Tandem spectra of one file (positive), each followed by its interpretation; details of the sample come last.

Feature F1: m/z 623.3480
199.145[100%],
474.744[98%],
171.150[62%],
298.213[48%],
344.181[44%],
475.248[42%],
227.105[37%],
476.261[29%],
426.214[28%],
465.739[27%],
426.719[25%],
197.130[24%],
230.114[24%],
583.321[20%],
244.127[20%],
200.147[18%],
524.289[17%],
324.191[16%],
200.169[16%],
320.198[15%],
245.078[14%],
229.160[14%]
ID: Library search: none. No confident formula. Low-mass fragments fit 171.150 C9H19N2O+. It comes off at 4.5 min.

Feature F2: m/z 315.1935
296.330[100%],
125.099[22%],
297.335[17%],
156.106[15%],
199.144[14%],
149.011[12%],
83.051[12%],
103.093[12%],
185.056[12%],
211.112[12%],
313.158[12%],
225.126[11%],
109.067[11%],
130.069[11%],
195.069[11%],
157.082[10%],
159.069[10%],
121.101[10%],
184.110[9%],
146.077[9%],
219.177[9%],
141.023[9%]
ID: The ion is C18H28NaO3+. Another ion of the same compound would help confirm this. Some main peaks are unassigned, so the spectrum may be mixed. It comes off at 7.5 min.

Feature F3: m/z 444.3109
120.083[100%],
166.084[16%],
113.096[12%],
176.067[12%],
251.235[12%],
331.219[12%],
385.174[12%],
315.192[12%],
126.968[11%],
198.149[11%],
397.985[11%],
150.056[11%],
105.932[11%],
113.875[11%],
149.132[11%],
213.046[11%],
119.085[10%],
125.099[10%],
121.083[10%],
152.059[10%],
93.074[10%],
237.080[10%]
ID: Best ion formula, uncertain: C27H42NO4+. Some main peaks are unassigned, so the spectrum may be mixed. It comes off at 7.5 min.

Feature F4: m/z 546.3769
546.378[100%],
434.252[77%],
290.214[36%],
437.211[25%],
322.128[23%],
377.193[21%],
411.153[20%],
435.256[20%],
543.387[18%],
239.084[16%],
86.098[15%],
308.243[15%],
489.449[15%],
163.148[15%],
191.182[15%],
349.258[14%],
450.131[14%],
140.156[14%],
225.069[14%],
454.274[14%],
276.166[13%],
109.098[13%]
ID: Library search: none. No confident formula. Low-mass fragments fit 163.148 C12H19+. It comes off at 9.0 min.

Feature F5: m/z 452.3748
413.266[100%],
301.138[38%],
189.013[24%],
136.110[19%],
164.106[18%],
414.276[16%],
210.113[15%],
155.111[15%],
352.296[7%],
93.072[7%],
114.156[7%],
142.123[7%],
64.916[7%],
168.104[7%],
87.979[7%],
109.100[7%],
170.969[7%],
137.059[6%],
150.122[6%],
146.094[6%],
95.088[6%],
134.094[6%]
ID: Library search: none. No confident formula. Low-mass fragments fit 150.122 C5H16N3O2+, 142.123 C8H16NO+. It comes off at 9.8 min.

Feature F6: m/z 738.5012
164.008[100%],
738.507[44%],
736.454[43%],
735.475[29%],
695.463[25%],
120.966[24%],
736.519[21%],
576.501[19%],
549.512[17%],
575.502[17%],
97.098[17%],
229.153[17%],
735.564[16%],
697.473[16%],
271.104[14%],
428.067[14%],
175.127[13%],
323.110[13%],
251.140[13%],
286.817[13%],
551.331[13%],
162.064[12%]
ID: Best ion formula, uncertain: C39H74NNaO8P+. This scan alone may not settle the call. It comes off at 10.3 min.

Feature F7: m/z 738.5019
164.009[100%],
575.505[59%] "C37H67O4+",
736.513[51%],
735.481[50%],
735.472[50%],
695.464[45%] "C37H69NaO8P+ (loss of C2H5N)",
597.489[41%],
120.966[37%],
738.504[30%] "C39H74NNaO8P+ (precursor)",
734.521[28%],
376.170[21%],
385.224[19%],
164.038[17%],
366.921[17%],
598.493[17%],
157.124[17%],
96.087[17%],
145.998[17%] "C2H6NNaO3P+",
273.160[17%],
308.852[17%],
298.059[15%],
413.209[15%] "C21H34O6P+"
ID: Tentatively the lipid PE 34:2 (C39H74NO8P, [M+Na]+). Another ion of the same compound would help confirm this. It comes off at 10.8 min.

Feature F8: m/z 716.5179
575.503[100%] "C37H67O4+",
576.502[65%],
164.007[41%],
577.523[41%],
578.513[32%] "C36H68NO4+",
120.967[27%] "C2H2O4P+",
308.293[20%] "C20H38NO+",
551.497[20%],
550.487[19%],
479.798[15%],
572.467[15%] "C36H62NO4+",
714.965[14%],
339.302[14%] "C25H39+",
115.076[13%] "C6H11O2+",
238.214[13%] "C15H28NO+",
105.877[13%],
216.182[13%],
93.072[12%],
131.032[12%],
219.214[12%],
237.218[12%],
298.020[12%]
ID: C39H75NO8P+; most likely C39H74NO8P as [M+H]+. No structure assigned. This scan alone may not settle the call. It comes off at 13.1 min.

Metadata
Study organism: Homo sapiens
MS platform: maXis
Preparation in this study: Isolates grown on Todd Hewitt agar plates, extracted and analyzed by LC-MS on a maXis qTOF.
Medium: Todd Hewitt agar
Material: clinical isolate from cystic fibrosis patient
Study: CF Strains Todd Hewitt Agar
